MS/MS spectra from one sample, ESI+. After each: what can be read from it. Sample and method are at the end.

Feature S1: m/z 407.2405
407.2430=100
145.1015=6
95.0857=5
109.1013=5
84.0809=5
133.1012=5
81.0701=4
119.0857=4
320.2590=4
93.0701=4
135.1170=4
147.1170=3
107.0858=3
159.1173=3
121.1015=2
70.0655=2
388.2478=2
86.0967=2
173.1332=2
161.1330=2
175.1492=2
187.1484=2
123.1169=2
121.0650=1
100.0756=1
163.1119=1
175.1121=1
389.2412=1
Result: Small ions: 163.1119 C11H15O+, 161.1330 C12H17+, 159.1173 C12H15+, 147.1170 C11H15+, 145.1015 C11H13+, 135.1170 C10H15+, 133.1012 C10H13+, 123.1169 C9H15+, 121.1015 C9H13+, 121.0650 C8H9O+, 119.0857 C9H11+, 109.1013 C8H13+, 107.0858 C8H11+, 100.0756 C5H10NO+, 95.0857 C7H11+, 93.0701 C7H9+, 86.0967 C5H12N+, 84.0809 C5H10N+, 81.0701 C6H9+, 70.0655 C4H8N+. RT = 4.5 min

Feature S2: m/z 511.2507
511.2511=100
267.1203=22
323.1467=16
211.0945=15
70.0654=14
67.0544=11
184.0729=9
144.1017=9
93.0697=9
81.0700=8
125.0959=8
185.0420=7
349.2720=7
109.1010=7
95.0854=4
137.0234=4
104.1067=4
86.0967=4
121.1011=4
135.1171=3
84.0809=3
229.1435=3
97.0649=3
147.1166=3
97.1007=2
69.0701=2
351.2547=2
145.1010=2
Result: Small ions: 147.1166 C11H15+, 145.1010 C11H13+, 144.1017 C7H14NO2+, 135.1171 C10H15+, 125.0959 C8H13O+, 121.1011 C9H13+, 109.1010 C8H13+, 104.1067 C5H14NO+, 97.1007 C7H13+, 97.0649 C6H9O+, 95.0854 C7H11+, 93.0697 C7H9+, 86.0967 C5H12N+, 84.0809 C5H10N+, 81.0700 C6H9+, 70.0654 C4H8N+, 69.0701 C5H9+, 67.0544 C5H7+. RT = 4.5 min

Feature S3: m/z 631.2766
140.0706=100 (C7H10NO2+)
204.0654=90 (C11H10NO3+)
287.1390=79 (C16H19N2O3+)
313.1184=55 (C17H17N2O4+)
458.1703=53 (C26H24N3O5+)
174.0545=51 (C10H8NO2+)
400.1644=51 (C24H22N3O3+)
70.0654=42 (C4H8N+)
599.2513=41 (C33H35N4O7+ loss of CH4O)
206.0811=31 (C11H12NO3+)
459.1760=31 (C23H27N2O8+)
345.1444=29 (C18H21N2O5+)
86.0964=25 (C5H12N+)
122.0599=24 (C7H8NO+)
285.1227=23 (C16H17N2O3+)
104.1071=20 (C5H14NO+)
399.1594=20 (C26H23O4+)
269.1289=13 (C16H17N2O2+)
331.1266=13 (C14H21NO8+•)
271.0592=12 (C15H11O5+)
84.0446=12 (C4H6NO+)
184.0739=11 (C10H8N4+•)
105.0695=10 (C8H9+)
176.0706=9 (C10H10NO2+)
72.0810=9 (C4H10N+)
93.0695=9 (C7H9+)
119.0852=8 (C9H11+)
84.0808=8 (C5H10N+)
Result: Likely formula C34H38N4O8 ([M+H]+, ion C34H39N4O8+). A better scan would help confirm this. Estimated probability 0.86. RT = 4.5 min.
Ranked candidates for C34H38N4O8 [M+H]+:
- C=CC1=C(C)C(=Cc2[nH]c(C3c4[nH]c(CC5NC(=O)C(C)=C5CCO)c(C)c4C(=O)C3C(=O)OC)c(CCC(=O)O)c2C)NC1=O: 0.44
- C=CC1=C(C)C(c2[nH]c(C3c4[nH]c(Cc5[nH]c(C=O)c(C)c5CCO)c(C)c4C(=O)C3C(=O)OC)c(CCC(=O)O)c2C)NC1=O: 0.03
- something else: 0.53

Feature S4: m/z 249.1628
232.1366=100 (C11H22NO2S+ loss of NH3)
81.0006=22 (CH5O2S+)
107.0854=15 (C8H11+)
203.1432=14
93.0699=13 (C7H9+)
81.0701=13 (C6H9+)
152.1434=13 (C10H18N+ loss of CH7NO2S)
121.1012=12 (C9H13+)
137.0594=11
79.0542=10 (C6H7+)
95.0855=10 (C7H11+)
147.0805=9
105.0699=9 (C8H9+)
231.1377=8
67.0546=8 (C5H7+)
125.0960=8 (C8H13O+)
119.0855=7 (C9H11+)
185.1324=7
69.0702=7 (C5H9+)
109.1008=6 (C8H13+)
135.1164=6 (C10H15+)
133.1008=6 (C10H13+)
121.0644=6 (C8H9O+)
159.1163=6
91.0539=6 (C7H7+)
133.0646=6 (C9H9O+)
233.1387=5
145.1005=5
Result: Likely formula C11H21NO2S ([M+NH4]+, ion C11H25N2O2S+). A better scan would help confirm this. Estimated probability 0.89. RT = 4.3 min.
Ranked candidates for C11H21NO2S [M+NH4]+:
- Rorifone, CS(=O)(=O)CCCCCCCCCC#N: 0.40
- something else: 0.60

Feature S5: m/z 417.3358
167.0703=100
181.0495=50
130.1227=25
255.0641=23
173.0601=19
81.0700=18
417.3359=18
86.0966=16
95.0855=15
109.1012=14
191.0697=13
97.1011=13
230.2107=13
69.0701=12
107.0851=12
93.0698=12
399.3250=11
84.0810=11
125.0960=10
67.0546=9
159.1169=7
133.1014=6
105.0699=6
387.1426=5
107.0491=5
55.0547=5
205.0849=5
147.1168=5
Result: Precursor loses H2O to 399.3250. Small ions: 167.0703 C9H11O3+, 159.1169 C12H15+, 147.1168 C11H15+, 133.1014 C10H13+, 130.1227 C7H16NO+, 125.0960 C8H13O+, 109.1012 C8H13+, 107.0851 C8H11+, 107.0491 C7H7O+, 105.0699 C8H9+, 97.1011 C7H13+, 95.0855 C7H11+, 93.0698 C7H9+, 86.0966 C5H12N+, 84.0810 C5H10N+, 81.0700 C6H9+, 69.0701 C5H9+, 67.0546 C5H7+, 55.0547 C4H7+. RT = 4.5 min

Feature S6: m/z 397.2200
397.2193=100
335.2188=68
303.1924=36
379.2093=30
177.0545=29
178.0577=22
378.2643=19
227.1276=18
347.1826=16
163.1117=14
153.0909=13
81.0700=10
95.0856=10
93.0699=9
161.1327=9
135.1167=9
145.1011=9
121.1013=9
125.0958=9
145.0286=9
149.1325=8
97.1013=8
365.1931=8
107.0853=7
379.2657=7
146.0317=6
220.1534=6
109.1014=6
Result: Precursor loses H2O to 379.2093, CH4O to 365.1931. Small ions: 163.1117 C11H15O+, 161.1327 C12H17+, 149.1325 C11H17+, 145.1011 C11H13+, 135.1167 C10H15+, 125.0958 C8H13O+, 121.1013 C9H13+, 109.1014 C8H13+, 107.0853 C8H11+, 97.1013 C7H13+, 95.0856 C7H11+, 93.0699 C7H9+, 81.0700 C6H9+. Tentative formulas, best first: C19H34NaO7+ (89% of fragment height). RT = 4.3 min

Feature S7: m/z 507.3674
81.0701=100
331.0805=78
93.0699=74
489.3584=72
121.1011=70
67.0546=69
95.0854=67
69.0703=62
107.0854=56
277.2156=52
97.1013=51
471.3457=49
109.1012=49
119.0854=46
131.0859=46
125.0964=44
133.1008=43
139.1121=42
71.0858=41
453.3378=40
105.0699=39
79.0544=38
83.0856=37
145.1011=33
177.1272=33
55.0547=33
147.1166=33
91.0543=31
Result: Precursor loses H2O to 489.3584, 2 H2O to 471.3457. Small ions: 147.1166 C11H15+, 145.1011 C11H13+, 139.1121 C9H15O+, 133.1008 C10H13+, 131.0859 C10H11+, 125.0964 C8H13O+, 121.1011 C9H13+, 119.0854 C9H11+, 109.1012 C8H13+, 107.0854 C8H11+, 105.0699 C8H9+, 97.1013 C7H13+, 95.0854 C7H11+, 93.0699 C7H9+, 91.0543 C7H7+, 83.0856 C6H11+, 81.0701 C6H9+, 79.0544 C6H7+, 71.0858 C5H11+, 69.0703 C5H9+, 67.0546 C5H7+, 55.0547 C4H7+. RT = 4.4 min

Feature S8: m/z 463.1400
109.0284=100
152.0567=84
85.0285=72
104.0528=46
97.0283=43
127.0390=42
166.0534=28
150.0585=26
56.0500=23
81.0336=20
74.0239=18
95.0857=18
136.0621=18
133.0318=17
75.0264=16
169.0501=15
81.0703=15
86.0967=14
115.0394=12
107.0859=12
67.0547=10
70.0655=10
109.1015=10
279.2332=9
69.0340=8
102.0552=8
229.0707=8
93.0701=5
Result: Small ions: 127.0390 C6H7O3+, 115.0394 C5H7O3+, 109.1015 C8H13+, 109.0284 C6H5O2+, 107.0859 C8H11+, 102.0552 C4H8NO2+, 97.0283 C5H5O2+, 95.0857 C7H11+, 93.0701 C7H9+, 86.0967 C5H12N+, 85.0285 C4H5O2+, 81.0703 C6H9+, 81.0336 C5H5O+, 74.0239 C2H4NO2+, 70.0655 C4H8N+, 69.0340 C4H5O+, 67.0547 C5H7+, 56.0500 C3H6N+. Tentative formulas, best first: C15H31N2O10S2+ (92% of fragment height). RT = 4.5 min

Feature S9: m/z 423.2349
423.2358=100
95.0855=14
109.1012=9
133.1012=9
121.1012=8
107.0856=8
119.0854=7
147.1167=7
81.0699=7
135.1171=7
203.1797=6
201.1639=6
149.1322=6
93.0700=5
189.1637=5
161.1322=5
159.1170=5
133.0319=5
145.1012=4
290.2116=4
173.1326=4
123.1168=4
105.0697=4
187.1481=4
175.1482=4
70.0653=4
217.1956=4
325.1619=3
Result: Small ions: 173.1326 C13H17+, 161.1322 C12H17+, 159.1170 C12H15+, 149.1322 C11H17+, 147.1167 C11H15+, 145.1012 C11H13+, 135.1171 C10H15+, 133.1012 C10H13+, 123.1168 C9H15+, 121.1012 C9H13+, 119.0854 C9H11+, 109.1012 C8H13+, 107.0856 C8H11+, 105.0697 C8H9+, 95.0855 C7H11+, 93.0700 C7H9+, 81.0699 C6H9+, 70.0653 C4H8N+. RT = 4.4 min

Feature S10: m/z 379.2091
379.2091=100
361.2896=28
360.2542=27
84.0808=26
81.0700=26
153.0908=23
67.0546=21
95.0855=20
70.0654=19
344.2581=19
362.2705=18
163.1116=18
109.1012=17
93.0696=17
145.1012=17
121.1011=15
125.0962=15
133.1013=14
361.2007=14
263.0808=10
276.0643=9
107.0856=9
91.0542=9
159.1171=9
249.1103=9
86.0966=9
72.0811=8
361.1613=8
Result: Small ions: 163.1116 C11H15O+, 159.1171 C12H15+, 145.1012 C11H13+, 133.1013 C10H13+, 125.0962 C8H13O+, 121.1011 C9H13+, 109.1012 C8H13+, 107.0856 C8H11+, 95.0855 C7H11+, 93.0696 C7H9+, 91.0542 C7H7+, 86.0966 C5H12N+, 84.0808 C5H10N+, 81.0700 C6H9+, 72.0811 C4H10N+, 70.0654 C4H8N+, 67.0546 C5H7+. RT = 4.4 min

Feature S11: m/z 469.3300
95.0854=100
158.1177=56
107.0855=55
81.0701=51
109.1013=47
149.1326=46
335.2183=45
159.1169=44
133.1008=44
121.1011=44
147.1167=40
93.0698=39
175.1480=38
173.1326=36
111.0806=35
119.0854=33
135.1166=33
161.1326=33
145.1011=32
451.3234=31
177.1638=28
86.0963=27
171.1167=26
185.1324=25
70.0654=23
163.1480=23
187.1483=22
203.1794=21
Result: Small ions: 173.1326 C13H17+, 171.1167 C13H15+, 163.1480 C12H19+, 161.1326 C12H17+, 159.1169 C12H15+, 158.1177 C8H16NO2+, 149.1326 C11H17+, 147.1167 C11H15+, 145.1011 C11H13+, 135.1166 C10H15+, 133.1008 C10H13+, 121.1011 C9H13+, 119.0854 C9H11+, 111.0806 C7H11O+, 109.1013 C8H13+, 107.0855 C8H11+, 95.0854 C7H11+, 93.0698 C7H9+, 86.0963 C5H12N+, 81.0701 C6H9+, 70.0654 C4H8N+. RT = 4.5 min

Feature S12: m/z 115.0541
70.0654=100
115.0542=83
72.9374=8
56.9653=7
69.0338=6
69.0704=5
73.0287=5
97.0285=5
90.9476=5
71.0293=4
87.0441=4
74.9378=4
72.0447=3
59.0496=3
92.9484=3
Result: Not annotated. RT = 4.5 min

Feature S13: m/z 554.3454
184.0733=100 (C5H15NO4P+)
104.1070=77 (C5H14NO+)
86.0965=20 (C5H12N+)
124.9999=8 (C2H6O4P+)
554.3472=6 (precursor)
185.0762=5
60.0812=4 (C3H10N+)
105.1102=3
536.3346=3
95.0854=2
Result: A weak lead: PC 18:0;O, C26H52NO9P, [M+H]+. Estimated probability 0.93. RT = 4.3 min

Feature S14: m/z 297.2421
278.2192=100
81.0700=87 (C6H9+)
95.0855=80 (C7H11+)
67.0546=64 (C5H7+)
111.0804=54 (C7H11O+)
93.0699=50 (C7H9+)
109.1011=49 (C8H13+)
279.2297=45
55.0183=39 (C3H3O+)
69.0702=38 (C5H9+)
83.0856=36 (C6H11+)
112.0838=35
107.0854=33 (C8H11+)
55.0547=32 (C4H7+)
166.1310=32
79.0544=30 (C6H7+)
121.1012=29 (C9H13+)
97.0648=28 (C6H9O+)
96.0888=28
147.1169=28 (C11H15+)
133.1012=26 (C10H13+)
135.1167=25 (C10H15+)
71.0858=24 (C5H11+)
82.0733=24
91.0541=23 (C7H7+)
165.1276=22 (C11H17O+)
123.1168=21 (C9H15+)
97.1012=21 (C7H13+)
Result: Composition C18H33O3+; not identified further. Estimated probability 1.00. RT = 4.4 min

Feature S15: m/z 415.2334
58.0656=100 (C3H8N+)
312.1700=34 (C18H22N3O2+)
171.1490=22 (C9H19N2O+)
95.0857=18 (C7H11+)
256.1808=16 (C16H22N3+)
86.0964=15 (C5H12N+)
86.0603=14 (C4H8NO+)
81.0700=13 (C6H9+)
189.1009=13
181.0493=13 (C9H9O4+)
132.0806=10 (C9H10N+)
70.0654=9 (C4H8N+)
302.1454=9
330.1807=9 (C18H24N3O3+ loss of C4H7NO)
67.0546=8 (C5H7+)
97.1012=8 (C7H13+)
123.0802=7 (C8H11O+)
415.2358=7 (precursor)
238.1550=7 (C12H20N3O2+)
125.0958=7 (C8H13O+)
227.1275=7 (C12H19O4+)
121.1010=7 (C9H13+)
93.0698=7 (C7H9+)
109.1011=7 (C8H13+)
358.2127=7 (C20H28N3O3+ loss of C2H3NO)
84.0810=7 (C5H10N+)
163.1119=6 (C11H15O+)
83.0857=6 (C6H11+)
Result: Tentatively Tentoxin, CC(C)CC1NC(=O)C(C)N(C)C(=O)CNC(=O)C(=Cc2ccccc2)N(C)C1=O or a related isomer (C22H30N4O4, [M+H]+). Estimated probability 0.59. RT = 4.4 min.
Ranked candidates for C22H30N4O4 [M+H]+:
- Tentoxin, CC(C)CC1NC(=O)C(C)N(C)C(=O)CNC(=O)C(=Cc2ccccc2)N(C)C1=O: 0.59
- CCC(C)C1NC(=O)C(C)N(C)C(=O)CNC(=O)C(=Cc2ccccc2)N(C)C1=O (in silico): 0.03
- CCCCC1NC(=O)C(C)N(C)C(=O)CNC(=O)C(=Cc2ccccc2)N(C)C1=O: 0.03
- something else: 0.35

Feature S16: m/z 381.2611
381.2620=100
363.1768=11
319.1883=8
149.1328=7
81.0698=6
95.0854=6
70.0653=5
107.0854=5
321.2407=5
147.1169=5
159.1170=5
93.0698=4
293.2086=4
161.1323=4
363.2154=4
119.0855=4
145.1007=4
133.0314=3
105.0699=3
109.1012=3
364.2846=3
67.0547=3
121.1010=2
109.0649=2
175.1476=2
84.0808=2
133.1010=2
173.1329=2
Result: Precursor loses C2H4O2 to 321.2407. Small ions: 173.1329 C13H17+, 161.1323 C12H17+, 159.1170 C12H15+, 149.1328 C11H17+, 147.1169 C11H15+, 145.1007 C11H13+, 133.1010 C10H13+, 121.1010 C9H13+, 119.0855 C9H11+, 109.1012 C8H13+, 109.0649 C7H9O+, 107.0854 C8H11+, 105.0699 C8H9+, 95.0854 C7H11+, 93.0698 C7H9+, 84.0808 C5H10N+, 81.0698 C6H9+, 70.0653 C4H8N+, 67.0547 C5H7+. RT = 4.3 min

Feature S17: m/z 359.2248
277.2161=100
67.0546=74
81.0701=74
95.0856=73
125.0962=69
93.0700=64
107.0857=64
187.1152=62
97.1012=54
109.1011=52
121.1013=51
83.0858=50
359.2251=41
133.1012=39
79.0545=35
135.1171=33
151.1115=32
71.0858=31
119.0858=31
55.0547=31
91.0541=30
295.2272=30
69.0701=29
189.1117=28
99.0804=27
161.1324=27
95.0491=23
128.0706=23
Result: Small ions: 161.1324 C12H17+, 151.1115 C10H15O+, 135.1171 C10H15+, 133.1012 C10H13+, 128.0706 C6H10NO2+, 125.0962 C8H13O+, 121.1013 C9H13+, 119.0858 C9H11+, 109.1011 C8H13+, 107.0857 C8H11+, 99.0804 C6H11O+, 97.1012 C7H13+, 95.0856 C7H11+, 95.0491 C6H7O+, 93.0700 C7H9+, 91.0541 C7H7+, 83.0858 C6H11+, 81.0701 C6H9+, 79.0545 C6H7+, 71.0858 C5H11+, 69.0701 C5H9+, 67.0546 C5H7+, 55.0547 C4H7+. RT = 4.3 min

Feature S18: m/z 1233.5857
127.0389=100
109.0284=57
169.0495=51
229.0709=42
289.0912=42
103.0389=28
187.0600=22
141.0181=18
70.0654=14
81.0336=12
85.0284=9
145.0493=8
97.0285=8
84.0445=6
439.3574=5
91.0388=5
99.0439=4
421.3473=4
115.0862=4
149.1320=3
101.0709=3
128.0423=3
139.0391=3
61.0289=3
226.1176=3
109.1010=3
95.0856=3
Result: Small ions: 169.0495 C8H9O4+, 141.0181 C6H5O4+, 127.0389 C6H7O3+, 109.0284 C6H5O2+, 103.0389 C4H7O3+, 97.0285 C5H5O2+, 85.0284 C4H5O2+, 84.0445 C4H6NO+, 81.0336 C5H5O+, 70.0654 C4H8N+. RT = 4.4 min

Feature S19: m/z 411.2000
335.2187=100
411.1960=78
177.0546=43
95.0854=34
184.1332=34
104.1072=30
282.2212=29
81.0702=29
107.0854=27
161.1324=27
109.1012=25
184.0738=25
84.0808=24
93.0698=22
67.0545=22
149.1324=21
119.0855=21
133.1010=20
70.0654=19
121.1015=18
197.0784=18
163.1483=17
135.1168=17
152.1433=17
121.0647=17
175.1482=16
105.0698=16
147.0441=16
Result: Small ions: 163.1483 C12H19+, 161.1324 C12H17+, 152.1433 C10H18N+, 149.1324 C11H17+, 135.1168 C10H15+, 133.1010 C10H13+, 121.1015 C9H13+, 121.0647 C8H9O+, 119.0855 C9H11+, 109.1012 C8H13+, 107.0854 C8H11+, 105.0698 C8H9+, 104.1072 C5H14NO+, 95.0854 C7H11+, 93.0698 C7H9+, 84.0808 C5H10N+, 81.0702 C6H9+, 70.0654 C4H8N+, 67.0545 C5H7+. RT = 4.5 min

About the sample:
Source given for the study: C57BL/6N
Instrument: Q Exactive
Material: control food
Extract: methanol-water (1:1)
Method: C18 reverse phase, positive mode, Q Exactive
Latitude and longitude as deposited: 42.06 N, 87.67 W
Time: pre sleep deprivation
Data set: ONR Primary - Stool
